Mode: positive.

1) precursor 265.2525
55.0549 : 330 (C4H7+)
57.0706 : 332 (C4H9+)
67.0548 : 367 (C5H7+ (loss of C13H26O))
69.0705 : 447 (C5H9+ (loss of C13H24O))
81.0704 : 516 (C6H9+ (loss of C12H24O))
83.0860 : 316 (C6H11+ (loss of C12H22O))
95.0859 : 636 (C7H11+ (loss of C11H22O))
98.9846 : 999
121.1012 : 270 (C9H13+ (loss of C9H20O))
265.2523 : 576 (C18H33O+ (precursor))
What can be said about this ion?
Likely formula C18H32O ([M+H]+, ion C18H33O+). Retention time: 189 s.
Structure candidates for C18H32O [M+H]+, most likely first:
  C#CC(O)C=CCCCCCCCCCCCCC (in silico) 0.11
  1-ethynylcyclohexadecan-1-ol, C#CC1(O)CCCCCCCCCCCCCCC1 0.05
  C#CC=CC(O)CCCCCCCCCCCCC (in silico) 0.04
  other 0.80

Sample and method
Sample origin: Mus musculus
MS platform: Q Exactive
Preparation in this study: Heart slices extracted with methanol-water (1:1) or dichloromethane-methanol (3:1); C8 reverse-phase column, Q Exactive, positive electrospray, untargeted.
Run type: standard
Method: C8 column, positive mode, Q Exactive
Study: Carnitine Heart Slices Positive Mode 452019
